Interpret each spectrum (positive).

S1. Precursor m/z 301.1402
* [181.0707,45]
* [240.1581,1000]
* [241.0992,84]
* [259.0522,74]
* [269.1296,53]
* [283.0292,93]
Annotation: Ion formula C16H22NaO4+; adduct and structure open. This ion alone may not settle the call. Retention time: 612 s.

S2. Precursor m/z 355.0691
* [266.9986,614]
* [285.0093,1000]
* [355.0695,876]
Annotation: Likely siloxane background ion. Estimated probability 0.95. Retention time: 617 s.

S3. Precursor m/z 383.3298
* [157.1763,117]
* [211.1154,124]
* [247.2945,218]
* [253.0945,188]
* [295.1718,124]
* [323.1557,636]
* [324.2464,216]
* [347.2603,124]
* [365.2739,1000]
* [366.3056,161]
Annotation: Losses from the precursor: NH3 to 366.3056. Retention time: 627 s.

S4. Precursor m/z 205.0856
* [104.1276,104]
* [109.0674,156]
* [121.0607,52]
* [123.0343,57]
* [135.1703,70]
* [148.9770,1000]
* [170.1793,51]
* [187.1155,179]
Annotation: Best ion formula, uncertain: C12H13O3+. This scan alone may not settle the call. Much of the strong signal is not assigned to this ion. Retention time: 629 s.

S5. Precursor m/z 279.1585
* [149.0232,1000] C8H5O3+
Annotation: Likely formula C16H22O4 ([M+H]+, ion C16H23O4+). Estimated probability 0.83. Retention time: 637 s.
Candidates for C16H22O4 [M+H]+, with the chance of each: Diisobutyl phthalate, CC(C)COC(=O)c1ccccc1C(=O)OCC(C)C (0.26); Dibutyl phthalate, CCCCOC(=O)c1ccccc1C(=O)OCCCC (0.05); Octyl hydrogen phthalate, CCCCCCCCOC(=O)c1ccccc1C(=O)O (0.04); other (0.65)

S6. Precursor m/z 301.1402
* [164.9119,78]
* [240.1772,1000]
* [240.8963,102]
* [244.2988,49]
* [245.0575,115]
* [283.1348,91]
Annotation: Ion formula C16H22NaO4+; adduct and structure open. This ion alone may not settle the call. Retention time: 643 s.

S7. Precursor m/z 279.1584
* [149.0232,1000] C8H5O3+
Annotation: Likely formula C16H22O4 ([M+H]+, ion C16H23O4+). Estimated probability 0.82. Retention time: 646 s.
Candidates for C16H22O4 [M+H]+, with the chance of each: Diisobutyl phthalate, CC(C)COC(=O)c1ccccc1C(=O)OCC(C)C (0.26); Dibutyl phthalate, CCCCOC(=O)c1ccccc1C(=O)OCCCC (0.06); Octyl hydrogen phthalate, CCCCCCCCOC(=O)c1ccccc1C(=O)O (0.05); other (0.63)

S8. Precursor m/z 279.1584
* [149.0231,1000] C8H5O3+
Annotation: Likely formula C16H22O4 ([M+H]+, ion C16H23O4+). Estimated probability 0.82. Retention time: 656 s.
Candidates for C16H22O4 [M+H]+, with the chance of each: Dibutyl phthalate, CCCCOC(=O)c1ccccc1C(=O)OCCCC (0.26); Diisobutyl phthalate, CC(C)COC(=O)c1ccccc1C(=O)OCC(C)C (0.04); Octyl hydrogen phthalate, CCCCCCCCOC(=O)c1ccccc1C(=O)O (0.04); other (0.66)

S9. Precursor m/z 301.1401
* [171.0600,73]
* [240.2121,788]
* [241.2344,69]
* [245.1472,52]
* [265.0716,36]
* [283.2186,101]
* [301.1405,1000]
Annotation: Best ion formula, uncertain: C16H22NaO4+. This ion alone may not settle the call. Retention time: 661 s.

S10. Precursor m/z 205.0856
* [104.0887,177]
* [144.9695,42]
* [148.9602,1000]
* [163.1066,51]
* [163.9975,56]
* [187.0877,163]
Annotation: Best ion formula, uncertain: C12H13O3+. This scan alone may not settle the call. Much of the strong signal is not assigned to this ion. Retention time: 666 s.

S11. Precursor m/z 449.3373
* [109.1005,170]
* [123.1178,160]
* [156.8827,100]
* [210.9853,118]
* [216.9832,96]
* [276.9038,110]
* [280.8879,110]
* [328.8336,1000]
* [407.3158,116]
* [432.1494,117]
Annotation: Best ion formula, uncertain: C26H45N2O4+. This scan alone may not settle the call. Retention time: 667 s.

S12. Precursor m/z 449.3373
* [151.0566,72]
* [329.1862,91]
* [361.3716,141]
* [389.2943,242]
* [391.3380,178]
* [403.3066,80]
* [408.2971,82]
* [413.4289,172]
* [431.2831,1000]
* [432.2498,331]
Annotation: Best ion formula, uncertain: C26H45N2O4+. This scan alone may not settle the call. Much of the strong signal is not assigned to this ion. Retention time: 669 s.

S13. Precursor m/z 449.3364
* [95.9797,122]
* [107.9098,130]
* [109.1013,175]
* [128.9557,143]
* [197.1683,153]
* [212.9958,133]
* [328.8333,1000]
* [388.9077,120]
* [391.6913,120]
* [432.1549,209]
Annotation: Best ion formula, uncertain: C26H45N2O4+. This scan alone may not settle the call. Retention time: 676 s.

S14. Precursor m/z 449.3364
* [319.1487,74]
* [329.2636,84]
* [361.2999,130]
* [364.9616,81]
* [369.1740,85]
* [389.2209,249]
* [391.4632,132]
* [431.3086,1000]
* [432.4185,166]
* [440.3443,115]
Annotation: Best ion formula, uncertain: C26H45N2O4+. This scan alone may not settle the call. Much of the strong signal is not assigned to this ion. Retention time: 677 s.

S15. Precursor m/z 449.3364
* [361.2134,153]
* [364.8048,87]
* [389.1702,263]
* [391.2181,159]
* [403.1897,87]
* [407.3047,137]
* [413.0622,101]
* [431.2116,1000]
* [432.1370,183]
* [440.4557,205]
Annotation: Best ion formula, uncertain: C26H45N2O4+. This scan alone may not settle the call. Much of the strong signal is not assigned to this ion. Retention time: 695 s.

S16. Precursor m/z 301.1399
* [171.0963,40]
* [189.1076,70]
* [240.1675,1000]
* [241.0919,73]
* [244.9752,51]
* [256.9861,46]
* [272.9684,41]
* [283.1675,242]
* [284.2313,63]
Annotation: Ion formula C16H22NaO4+; adduct and structure open. This ion alone may not settle the call. Retention time: 696 s.

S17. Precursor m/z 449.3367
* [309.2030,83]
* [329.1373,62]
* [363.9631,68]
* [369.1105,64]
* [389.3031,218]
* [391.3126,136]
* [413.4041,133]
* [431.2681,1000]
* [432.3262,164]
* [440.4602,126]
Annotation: Best ion formula, uncertain: C26H45N2O4+. This scan alone may not settle the call. Much of the strong signal is not assigned to this ion. Retention time: 708 s.

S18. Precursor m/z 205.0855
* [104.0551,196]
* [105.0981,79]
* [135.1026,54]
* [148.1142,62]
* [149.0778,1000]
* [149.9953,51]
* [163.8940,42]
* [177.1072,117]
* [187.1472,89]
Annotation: Best ion formula, uncertain: C12H13O3+. This scan alone may not settle the call. Much of the strong signal is not assigned to this ion. Retention time: 710 s.

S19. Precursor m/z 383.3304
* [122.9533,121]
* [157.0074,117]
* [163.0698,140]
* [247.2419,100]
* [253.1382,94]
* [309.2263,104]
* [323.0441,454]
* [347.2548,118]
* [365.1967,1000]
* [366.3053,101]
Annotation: Losses from the precursor: NH3 to 366.3053. Retention time: 713 s.

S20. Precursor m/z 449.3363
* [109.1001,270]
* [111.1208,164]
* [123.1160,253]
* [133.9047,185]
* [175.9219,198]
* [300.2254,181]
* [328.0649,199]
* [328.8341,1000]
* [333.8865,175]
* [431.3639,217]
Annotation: Best ion formula, uncertain: C26H45N2O4+. This scan alone may not settle the call. Retention time: 721 s.

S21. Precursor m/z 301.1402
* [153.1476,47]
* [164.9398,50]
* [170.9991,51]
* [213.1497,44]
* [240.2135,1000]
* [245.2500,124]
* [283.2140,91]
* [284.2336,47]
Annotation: Ion formula C16H22NaO4+; adduct and structure open. This ion alone may not settle the call. Retention time: 733 s.

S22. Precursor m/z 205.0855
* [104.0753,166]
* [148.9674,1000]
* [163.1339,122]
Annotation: Best ion formula, uncertain: C12H13O3+. This scan alone may not settle the call. Much of the strong signal is not assigned to this ion. Retention time: 733 s.

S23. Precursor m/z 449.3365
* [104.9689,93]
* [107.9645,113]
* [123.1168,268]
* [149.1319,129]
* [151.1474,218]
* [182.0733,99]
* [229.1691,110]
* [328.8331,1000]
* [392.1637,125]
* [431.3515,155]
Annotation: Best ion formula, uncertain: C26H45N2O4+. This scan alone may not settle the call. Retention time: 737 s.

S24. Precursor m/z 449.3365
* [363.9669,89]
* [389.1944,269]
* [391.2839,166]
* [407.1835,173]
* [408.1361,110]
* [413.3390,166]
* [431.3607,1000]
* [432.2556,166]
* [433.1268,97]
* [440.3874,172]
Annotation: Best ion formula, uncertain: C26H45N2O4+. This scan alone may not settle the call. Much of the strong signal is not assigned to this ion. Retention time: 738 s.

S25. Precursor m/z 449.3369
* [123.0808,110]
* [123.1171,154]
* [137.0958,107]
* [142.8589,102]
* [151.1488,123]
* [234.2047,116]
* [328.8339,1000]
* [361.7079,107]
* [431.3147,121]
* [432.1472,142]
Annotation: Best ion formula, uncertain: C26H45N2O4+. This scan alone may not settle the call. Retention time: 747 s.

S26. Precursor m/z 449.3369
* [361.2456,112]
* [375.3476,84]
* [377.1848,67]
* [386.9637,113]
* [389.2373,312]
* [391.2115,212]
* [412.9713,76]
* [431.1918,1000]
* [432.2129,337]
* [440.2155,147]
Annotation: Best ion formula, uncertain: C26H45N2O4+. This scan alone may not settle the call. Much of the strong signal is not assigned to this ion. Retention time: 748 s.

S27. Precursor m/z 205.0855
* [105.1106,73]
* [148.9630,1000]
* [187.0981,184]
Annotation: Best ion formula, uncertain: C12H13O3+. This scan alone may not settle the call. Much of the strong signal is not assigned to this ion. Retention time: 750 s.

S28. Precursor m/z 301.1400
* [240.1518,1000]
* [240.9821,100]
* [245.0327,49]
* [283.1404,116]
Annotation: Best ion formula, uncertain: C16H22NaO4+. This scan alone may not settle the call. Retention time: 754 s.

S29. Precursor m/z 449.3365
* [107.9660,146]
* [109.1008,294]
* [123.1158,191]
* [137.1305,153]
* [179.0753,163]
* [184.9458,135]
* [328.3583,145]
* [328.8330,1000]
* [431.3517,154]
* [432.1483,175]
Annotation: Best ion formula, uncertain: C26H45N2O4+. This scan alone may not settle the call. Retention time: 755 s.

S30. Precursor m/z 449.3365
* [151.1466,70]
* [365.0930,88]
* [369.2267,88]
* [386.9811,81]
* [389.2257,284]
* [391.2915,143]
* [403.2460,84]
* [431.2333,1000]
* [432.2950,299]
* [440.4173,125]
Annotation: Best ion formula, uncertain: C26H45N2O4+. This scan alone may not settle the call. Much of the strong signal is not assigned to this ion. Retention time: 757 s.

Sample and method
Instrument: LTQ Velos ETD
Run type: blank
Method: LC-MS/MS lipidomics, positive mode
Title: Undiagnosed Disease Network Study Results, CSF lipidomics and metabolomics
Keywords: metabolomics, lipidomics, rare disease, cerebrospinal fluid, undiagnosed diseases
